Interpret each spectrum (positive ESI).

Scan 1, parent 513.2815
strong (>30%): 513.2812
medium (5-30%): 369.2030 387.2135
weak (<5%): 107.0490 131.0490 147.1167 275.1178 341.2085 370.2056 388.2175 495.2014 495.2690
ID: C28H42NaO7+; most likely C28H42O7 as [M+Na]+. No structure assigned. Retention 4.9 min.
Peaks: 107.0490 C7H7O+ | 131.0490 C9H7O+ | 147.1167 C11H15+ | 341.2085 C20H30NaO3+ | 369.2030 C21H30NaO4+ | 387.2135 C21H32NaO5+ | 513.2812 precursor

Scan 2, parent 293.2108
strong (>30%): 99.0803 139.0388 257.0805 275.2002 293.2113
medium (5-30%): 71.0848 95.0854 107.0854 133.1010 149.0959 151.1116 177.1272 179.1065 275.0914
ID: Tentatively the lipid FA 18:4;O (C18H28O3, [M+H]+). Retention 5.0 min.
Peaks: 71.0848 C5H11+ | 95.0854 C7H11+ | 99.0803 C6H11O+ | 107.0854 C8H11+ | 133.1010 C10H13+ | 139.0388 C7H7O3+ | 149.0959 C10H13O+ | 151.1116 C10H15O+ | 177.1272 C12H17O+ | 179.1065 C11H15O2+ | 275.2002 C18H27O2+ (H2O lost) | 293.2113 precursor

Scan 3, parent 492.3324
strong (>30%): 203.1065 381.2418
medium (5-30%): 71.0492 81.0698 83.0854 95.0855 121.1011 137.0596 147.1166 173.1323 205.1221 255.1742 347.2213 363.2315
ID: Small ions: 173.1323 C13H17+, 147.1166 C11H15+, 137.0596 C8H9O2+, 95.0855 C7H11+, 83.0854 C6H11+, 81.0698 C6H9+, 71.0492 C4H7O+. Candidate ion formulas, none certain: C28H46NO6+ (96% of fragment height). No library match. Retention 4.7 min.

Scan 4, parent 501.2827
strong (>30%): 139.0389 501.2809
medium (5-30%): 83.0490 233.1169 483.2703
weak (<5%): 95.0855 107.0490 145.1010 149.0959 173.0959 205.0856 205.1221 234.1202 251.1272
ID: Best ion formula, uncertain: C27H42NaO7+. This scan alone may not settle the call. Retention 5.1 min.
Peaks: 83.0490 C5H7O+ | 95.0855 C7H11+ | 107.0490 C7H7O+ | 139.0389 C7H7O3+ | 145.1010 C11H13+ | 149.0959 C10H13O+ | 173.0959 C12H13O+ | 205.0856 C12H13O3+ | 205.1221 C13H17O2+ | 233.1169 C14H17O3+ | 251.1272 C14H19O4+ | 483.2703 C27H40NaO6+ (H2O lost) | 501.2809 precursor

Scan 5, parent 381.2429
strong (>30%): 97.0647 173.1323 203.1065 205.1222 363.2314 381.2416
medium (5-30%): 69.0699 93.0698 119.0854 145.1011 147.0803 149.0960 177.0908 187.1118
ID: Best ion formula, uncertain: C25H33O3+. Retention 4.7 min.
Peaks: 69.0699 C5H9+ | 93.0698 C7H9+ | 97.0647 C6H9O+ | 119.0854 C9H11+ | 145.1011 C11H13+ | 147.0803 C10H11O+ | 149.0960 C10H13O+ | 173.1323 C13H17+ | 177.0908 C11H13O2+ | 187.1118 C13H15O+ | 203.1065 C13H15O2+ | 205.1222 C13H17O2+ | 363.2314 C25H31O2+ (H2O lost) | 381.2416 precursor

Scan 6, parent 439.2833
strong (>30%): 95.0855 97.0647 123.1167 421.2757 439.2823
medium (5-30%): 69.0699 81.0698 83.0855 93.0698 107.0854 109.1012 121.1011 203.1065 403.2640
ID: Composition C28H39O4+; not identified further. Retention 4.7 min.
Peaks: 69.0699 C5H9+ | 81.0698 C6H9+ | 83.0855 C6H11+ | 93.0698 C7H9+ | 95.0855 C7H11+ | 97.0647 C6H9O+ | 107.0854 C8H11+ | 109.1012 C8H13+ | 123.1167 C9H15+ | 203.1065 C13H15O2+ | 403.2640 C28H35O2+ (2 H2O lost) | 439.2823 precursor

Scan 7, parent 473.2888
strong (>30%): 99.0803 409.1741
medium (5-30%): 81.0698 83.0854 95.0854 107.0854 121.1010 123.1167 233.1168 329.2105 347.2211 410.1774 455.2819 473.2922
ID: Best ion formula, uncertain: C28H41O6+. Retention 5.0 min.
Peaks: 81.0698 C6H9+ | 83.0854 C6H11+ | 95.0854 C7H11+ | 99.0803 C6H11O+ | 107.0854 C8H11+ | 123.1167 C9H15+ | 233.1168 C14H17O3+ | 329.2105 C21H29O3+ | 347.2211 C21H31O4+ | 473.2922 precursor

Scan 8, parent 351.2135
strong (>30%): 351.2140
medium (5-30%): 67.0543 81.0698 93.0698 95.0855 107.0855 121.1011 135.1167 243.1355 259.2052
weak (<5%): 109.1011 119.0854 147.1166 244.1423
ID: C18H32NaO5+; most likely C18H32O5 as [M+Na]+. No structure assigned. This scan alone may not settle the call. Retention 4.7 min.
Peaks: 67.0543 C5H7+ | 81.0698 C6H9+ | 93.0698 C7H9+ | 95.0855 C7H11+ | 107.0855 C8H11+ | 109.1011 C8H13+ | 119.0854 C9H11+ | 135.1167 C10H15+ | 147.1166 C11H15+ | 259.2052 C18H27O+ (H5NaO4 lost) | 351.2140 precursor

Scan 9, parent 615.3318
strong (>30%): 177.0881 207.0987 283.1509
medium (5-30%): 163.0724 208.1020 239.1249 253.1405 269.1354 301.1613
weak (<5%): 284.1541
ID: No formula scored well. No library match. Retention 5.0 min.

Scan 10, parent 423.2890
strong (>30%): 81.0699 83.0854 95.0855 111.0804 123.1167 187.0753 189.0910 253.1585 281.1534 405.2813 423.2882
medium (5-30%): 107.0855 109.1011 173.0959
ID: Best ion formula, uncertain: C28H39O3+. Retention 4.9 min.
Peaks: 81.0699 C6H9+ | 83.0854 C6H11+ | 95.0855 C7H11+ | 107.0855 C8H11+ | 109.1011 C8H13+ | 111.0804 C7H11O+ | 123.1167 C9H15+ | 173.0959 C12H13O+ | 187.0753 C12H11O2+ | 189.0910 C12H13O2+ | 253.1585 C18H21O+ | 281.1534 C19H21O2+ | 423.2882 precursor

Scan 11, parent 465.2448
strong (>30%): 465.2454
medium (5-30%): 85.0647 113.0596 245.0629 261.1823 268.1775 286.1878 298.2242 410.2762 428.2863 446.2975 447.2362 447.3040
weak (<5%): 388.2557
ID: Small ions: 113.0596 C6H9O2+, 85.0647 C5H9O+. No formula scored well. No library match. Retention 5.1 min.

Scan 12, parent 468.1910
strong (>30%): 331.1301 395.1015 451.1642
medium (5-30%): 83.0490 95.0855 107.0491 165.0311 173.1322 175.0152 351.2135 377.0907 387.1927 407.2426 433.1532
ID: Mass differences fit NH3 to 451.1642, H2O + NH3 to 433.1532. Small ions: 173.1322 C13H17+, 107.0491 C7H7O+, 95.0855 C7H11+, 83.0490 C5H7O+. Candidate ion formulas, none certain: C24H32NNaO5P+ (91% of fragment height). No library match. Retention 5.0 min.

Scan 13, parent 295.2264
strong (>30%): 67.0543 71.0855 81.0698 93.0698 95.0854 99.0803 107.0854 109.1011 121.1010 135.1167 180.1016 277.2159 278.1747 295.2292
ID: Mass differences fit H2O to 277.2159. Small ions: 135.1167 C10H15+, 109.1011 C8H13+, 107.0854 C8H11+, 99.0803 C6H11O+, 95.0854 C7H11+, 93.0698 C7H9+, 81.0698 C6H9+, 71.0855 C5H11+, 67.0543 C5H7+. No formula scored well. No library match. Retention 5.0 min.

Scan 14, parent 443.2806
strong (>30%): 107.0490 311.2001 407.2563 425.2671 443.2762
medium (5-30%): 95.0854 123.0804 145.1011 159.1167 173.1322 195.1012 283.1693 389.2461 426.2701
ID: Best ion formula, uncertain: C27H39O5+. This scan alone may not settle the call. Retention 4.8 min.
Peaks: 95.0854 C7H11+ | 107.0490 C7H7O+ | 123.0804 C8H11O+ | 145.1011 C11H13+ | 159.1167 C12H15+ | 173.1322 C13H17+ | 195.1012 C11H15O3+ | 283.1693 C19H23O2+ | 311.2001 C21H27O2+ | 389.2461 C27H33O2+ (3 H2O lost) | 407.2563 C27H35O3+ (2 H2O lost) | 425.2671 C27H37O4+ (H2O lost) | 443.2762 precursor

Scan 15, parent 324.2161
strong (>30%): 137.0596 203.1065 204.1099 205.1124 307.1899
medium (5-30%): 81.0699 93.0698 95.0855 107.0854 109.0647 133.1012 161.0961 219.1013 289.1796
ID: Best ion formula, uncertain: C18H30NO4+. Some main peaks are unassigned, so the spectrum may be mixed. Retention 4.8 min.

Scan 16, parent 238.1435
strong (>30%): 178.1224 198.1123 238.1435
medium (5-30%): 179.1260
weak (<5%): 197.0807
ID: Best ion formula, uncertain: C13H20NO3+. Retention 4.8 min.
Peaks: 178.1224 C11H16NO+ (C2H4O2 lost) | 198.1123 C10H16NO3+ (C3H4 lost) | 238.1435 precursor

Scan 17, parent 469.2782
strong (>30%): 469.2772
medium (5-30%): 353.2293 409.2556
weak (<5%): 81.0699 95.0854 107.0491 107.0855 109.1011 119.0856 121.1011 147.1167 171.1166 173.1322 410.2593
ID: Best ion formula, uncertain: C23H42NaO8+. Retention 4.9 min.
Peaks: 81.0699 C6H9+ | 95.0854 C7H11+ | 107.0491 C7H7O+ | 107.0855 C8H11+ | 109.1011 C8H13+ | 119.0856 C9H11+ | 147.1167 C11H15+ | 171.1166 C13H15+ | 173.1322 C13H17+ | 353.2293 C18H34NaO5+ | 409.2556 C21H38NaO6+ (C2H4O2 lost) | 469.2772 precursor

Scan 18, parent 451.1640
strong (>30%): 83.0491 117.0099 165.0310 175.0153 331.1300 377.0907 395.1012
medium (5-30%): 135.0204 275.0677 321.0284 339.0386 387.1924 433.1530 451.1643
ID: Best ion formula, uncertain: C19H33O8P2+. Retention 4.8 min.
Peaks: 83.0491 C5H7O+ | 135.0204 C4H8O3P+ | 165.0310 C5H10O4P+ | 175.0153 C6H8O4P+ | 321.0284 C11H15O7P2+ | 339.0386 C11H17O8P2+ | 377.0907 C15H23O7P2+ (C4H10O lost) | 395.1012 C15H25O8P2+ (C4H8 lost) | 433.1530 C19H31O7P2+ (H2O lost) | 451.1643 precursor

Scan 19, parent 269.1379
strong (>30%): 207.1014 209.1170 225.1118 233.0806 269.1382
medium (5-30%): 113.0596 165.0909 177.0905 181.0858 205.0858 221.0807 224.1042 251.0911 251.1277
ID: Mass differences fit H2O to 251.1277, C2H4O2 to 209.1170. Small ions: 165.0909 C10H13O2+, 113.0596 C6H9O2+. No formula scored well. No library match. Retention 4.8 min.

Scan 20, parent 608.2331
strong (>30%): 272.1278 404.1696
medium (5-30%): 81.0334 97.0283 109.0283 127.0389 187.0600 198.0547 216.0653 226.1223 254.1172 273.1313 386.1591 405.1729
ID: Candidate ion formulas, none certain: C29H38NO13+ (91% of fragment height). The first would be C29H34O13 as [M+NH4]+. If C29H38NO13+: assigned ions: 404.1696 C21H26NO7+, 386.1591 C21H24NO6+, 272.1278 C16H18NO3+, 254.1172 C16H16NO2+, 226.1223 C15H16NO+, 216.0653 C12H10NO3+, 198.0547 C12H8NO2+, 187.0600 C8H11O5+, 127.0389 C6H7O3+, 109.0283 C6H5O2+, 97.0283 C5H5O2+, 81.0334 C5H5O+. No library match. Retention 5.0 min.

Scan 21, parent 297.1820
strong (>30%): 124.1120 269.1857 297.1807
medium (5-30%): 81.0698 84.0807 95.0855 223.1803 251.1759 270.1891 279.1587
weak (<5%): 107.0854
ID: C15H25N2O4+; most likely C15H24N2O4 as [M+H]+. No structure assigned. Retention 5.0 min.
Peaks: 81.0698 C6H9+ | 84.0807 C5H10N+ | 95.0855 C7H11+ | 107.0854 C8H11+ | 124.1120 C8H14N+ | 223.1803 C13H23N2O+ (C2H2O3 lost) | 251.1759 C14H23N2O2+ (CH2O2 lost) | 269.1857 C14H25N2O3+ (CO lost) | 297.1807 precursor

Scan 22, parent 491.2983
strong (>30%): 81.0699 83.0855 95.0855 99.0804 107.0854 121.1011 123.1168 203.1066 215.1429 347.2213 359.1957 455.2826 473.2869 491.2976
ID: Best ion formula, uncertain: C28H43O7+. This scan alone may not settle the call. Retention 4.8 min.
Peaks: 81.0699 C6H9+ | 83.0855 C6H11+ | 95.0855 C7H11+ | 99.0804 C6H11O+ | 107.0854 C8H11+ | 123.1168 C9H15+ | 203.1066 C13H15O2+ | 215.1429 C15H19O+ | 347.2213 C21H31O4+ | 491.2976 precursor

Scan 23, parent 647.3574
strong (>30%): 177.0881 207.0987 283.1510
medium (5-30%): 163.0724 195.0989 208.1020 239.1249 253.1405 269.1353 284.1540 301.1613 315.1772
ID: Best ion formula, uncertain: C24H47N12O9+. Retention 4.9 min.
Chance of each structure for C24H46N12O9 [M+H]+: COCN(COC)c1nc(NCOCNc2nc(N(COC)COC)nc(N(COC)COC)n2)nc(N(COC)COC)n1, p=33% | something else, p=67%
Peaks: 163.0724 C6H7N6+ | 177.0881 C7H9N6+ | 195.0989 C7H11N6O+ | 207.0987 C8H11N6O+ | 239.1249 C9H15N6O2+ | 253.1405 C10H17N6O2+ | 269.1353 C10H17N6O3+ | 283.1510 C11H19N6O3+ | 301.1613 C11H21N6O4+ | 315.1772 C12H23N6O4+

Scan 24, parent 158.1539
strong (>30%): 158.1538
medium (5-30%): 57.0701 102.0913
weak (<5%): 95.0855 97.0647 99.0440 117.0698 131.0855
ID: C9H20NO+; most likely C9H19NO as [M+H]+. No structure assigned. This scan alone may not settle the call. Retention 4.8 min.
Peaks: 57.0701 C4H9+ | 95.0855 C7H11+ (C2H9NO lost) | 102.0913 C5H12NO+ (C4H8 lost) | 158.1538 precursor

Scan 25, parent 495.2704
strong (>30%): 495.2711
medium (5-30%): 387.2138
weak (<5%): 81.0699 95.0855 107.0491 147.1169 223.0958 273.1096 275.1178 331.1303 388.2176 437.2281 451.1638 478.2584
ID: Best ion formula, uncertain: C28H40NaO6+. Retention 5.0 min.
Peaks: 81.0699 C6H9+ | 95.0855 C7H11+ | 107.0491 C7H7O+ | 147.1169 C11H15+ | 223.0958 C12H15O4+ | 273.1096 C14H18NaO4+ | 387.2138 C21H32NaO5+ | 437.2281 C25H34NaO5+ (C3H6O lost) | 495.2711 precursor

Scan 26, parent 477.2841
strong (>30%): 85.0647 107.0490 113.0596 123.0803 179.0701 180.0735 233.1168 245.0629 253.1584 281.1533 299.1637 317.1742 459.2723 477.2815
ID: C27H41O7+; most likely C27H40O7 as [M+H]+. No structure assigned. Retention 5.1 min.
Peaks: 85.0647 C5H9O+ | 107.0490 C7H7O+ | 113.0596 C6H9O2+ | 123.0803 C8H11O+ | 179.0701 C10H11O3+ | 233.1168 C14H17O3+ | 253.1584 C18H21O+ | 299.1637 C19H23O3+ | 317.1742 C19H25O4+ | 459.2723 C27H39O6+ (H2O lost) | 477.2815 precursor

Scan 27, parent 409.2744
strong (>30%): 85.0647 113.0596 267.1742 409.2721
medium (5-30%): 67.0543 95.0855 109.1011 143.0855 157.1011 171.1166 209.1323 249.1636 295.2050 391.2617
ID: Best ion formula, uncertain: C27H37O3+. Retention 4.9 min.
Peaks: 67.0543 C5H7+ | 85.0647 C5H9O+ | 95.0855 C7H11+ | 109.1011 C8H13+ | 113.0596 C6H9O2+ | 143.0855 C11H11+ | 157.1011 C12H13+ | 171.1166 C13H15+ | 209.1323 C16H17+ | 249.1636 C19H21+ | 267.1742 C19H23O+ | 295.2050 C21H27O+ | 391.2617 C27H35O2+ (H2O lost) | 409.2721 precursor

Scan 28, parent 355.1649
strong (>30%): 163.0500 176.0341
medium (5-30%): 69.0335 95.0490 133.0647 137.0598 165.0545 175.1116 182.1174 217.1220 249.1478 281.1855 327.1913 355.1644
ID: Candidate ion formulas, none certain: C20H23N2O4+ (81% of fragment height). The first would be C20H22N2O4 as [M+H]+. If C20H23N2O4+: peaks explained: 217.1220 C14H17O2+, 182.1174 C10H16NO2+, 176.0341 C9H6NO3+, 175.1116 C12H15O+, 163.0500 C8H7N2O2+, 137.0598 C8H9O2+, 133.0647 C9H9O+, 95.0490 C6H7O+, 69.0335 C4H5O+. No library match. Retention 4.9 min.

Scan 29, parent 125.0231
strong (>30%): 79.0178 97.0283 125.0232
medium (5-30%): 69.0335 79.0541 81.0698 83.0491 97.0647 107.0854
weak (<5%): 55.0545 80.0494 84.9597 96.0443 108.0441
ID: C6H5O3+; most likely C6H4O3 as [M+H]+. No structure assigned. Retention 5.1 min.
Chance of each structure for C6H4O3 [M+H]+: 2,5-Furandicarboxaldehyde, O=Cc1ccc(C=O)o1, p=3% | 6-oxopyran-3-carbaldehyde, O=Cc1ccc(=O)oc1, p=3% | 2-(5-oxofuran-2-ylidene)acetaldehyde, O=CC=C1C=CC(=O)O1, p=3% | 7,8-dioxabicyclo[4.2.0]octa-1,3,5-trien-2-ol, Oc1cccc2ooc12, p=3% | something else, p=88%
Peaks: 69.0335 C4H5O+ (C2O2 lost) | 79.0178 C5H3O+ (CH2O2 lost) | 97.0283 C5H5O2+ (CO lost) | 125.0232 precursor

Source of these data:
Species: Alternaria
Mass spectrometer: Q Exactive
Material: fungal culture extract
Extract: ethyl acetate
Method: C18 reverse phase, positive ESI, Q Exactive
Time: 3 weeks
Project: Chemical and Genetic Fungal Diversity
Tags: LCMS, ALTERNARIA
